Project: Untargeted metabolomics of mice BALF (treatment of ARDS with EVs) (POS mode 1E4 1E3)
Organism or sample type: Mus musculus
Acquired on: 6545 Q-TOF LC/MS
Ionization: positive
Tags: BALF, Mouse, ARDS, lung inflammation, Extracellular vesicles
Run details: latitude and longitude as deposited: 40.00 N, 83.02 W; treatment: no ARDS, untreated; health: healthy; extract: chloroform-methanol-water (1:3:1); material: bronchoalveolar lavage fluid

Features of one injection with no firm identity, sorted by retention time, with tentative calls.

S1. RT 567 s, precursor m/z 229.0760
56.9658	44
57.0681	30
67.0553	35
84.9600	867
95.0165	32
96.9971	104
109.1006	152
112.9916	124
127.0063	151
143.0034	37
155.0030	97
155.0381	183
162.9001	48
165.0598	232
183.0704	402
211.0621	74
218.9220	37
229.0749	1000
Likely calcium adduct ion: CaC9H17O4+.

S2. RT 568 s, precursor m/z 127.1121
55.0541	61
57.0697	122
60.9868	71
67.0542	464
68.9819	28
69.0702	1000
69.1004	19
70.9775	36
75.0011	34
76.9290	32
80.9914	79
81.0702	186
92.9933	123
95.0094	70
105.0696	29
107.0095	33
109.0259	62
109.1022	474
Likely formula C8H14O ([M+H]+, ion C8H15O+). Class: Organooxygen compounds.
Peak formulas, by exact mass: m/z 55.0541 C4H7+ (loss of C4H8O); m/z 57.0697 C4H9+ (loss of C4H6O); m/z 67.0542 C5H7+ (loss of C3H8O); m/z 69.0702 C5H9+ (loss of C3H6O); m/z 81.0702 C6H9+ (loss of C2H6O); m/z 109.1022 C8H13+ (loss of H2O)
Possible structures for C8H14O [M+H]+ (probability): sulcatone, CC(=O)CCC=C(C)C 19%; 5-Octen-2-one, CCC=CCCC(C)=O 7%; 3,3-dimethylcyclohexan-1-one, CC1(C)CCCC(=O)C1 4%; 5-Methyl-5-hepten-2-one, CC=C(C)CCC(C)=O 3%; not listed 67%

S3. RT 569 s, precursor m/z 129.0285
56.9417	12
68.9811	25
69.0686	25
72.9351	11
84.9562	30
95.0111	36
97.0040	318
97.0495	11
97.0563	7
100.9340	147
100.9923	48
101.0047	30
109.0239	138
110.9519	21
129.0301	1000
Likely inorganic or metal-containing ion.

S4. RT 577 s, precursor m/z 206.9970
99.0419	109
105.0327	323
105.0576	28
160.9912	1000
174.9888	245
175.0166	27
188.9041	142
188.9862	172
Neutral losses: H2O to 188.9862, CH2O2 to 160.9912.

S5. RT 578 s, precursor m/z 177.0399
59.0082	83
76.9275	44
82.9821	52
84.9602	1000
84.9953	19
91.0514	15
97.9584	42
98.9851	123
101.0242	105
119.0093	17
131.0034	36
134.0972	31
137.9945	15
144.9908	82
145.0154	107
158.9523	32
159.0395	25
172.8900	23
Tentative composition C6H9O6+. This spectrum alone may not be enough to confirm it. Some main peaks are unassigned, so the spectrum may be mixed.

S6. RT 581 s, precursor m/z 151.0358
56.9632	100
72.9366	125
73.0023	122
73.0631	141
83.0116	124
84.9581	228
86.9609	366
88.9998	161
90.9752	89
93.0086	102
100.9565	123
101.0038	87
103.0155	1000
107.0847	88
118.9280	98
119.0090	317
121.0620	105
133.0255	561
Neutral losses: H2O to 133.0255, CH4O to 119.0090.

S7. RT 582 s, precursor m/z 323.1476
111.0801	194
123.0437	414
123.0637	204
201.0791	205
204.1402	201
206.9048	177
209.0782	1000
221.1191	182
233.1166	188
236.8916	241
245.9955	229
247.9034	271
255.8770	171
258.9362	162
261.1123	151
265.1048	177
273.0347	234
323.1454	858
Tentative composition C15H24NaO6+.

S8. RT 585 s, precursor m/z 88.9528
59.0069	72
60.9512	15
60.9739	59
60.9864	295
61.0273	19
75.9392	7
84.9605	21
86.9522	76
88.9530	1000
Likely inorganic or metal-containing ion.
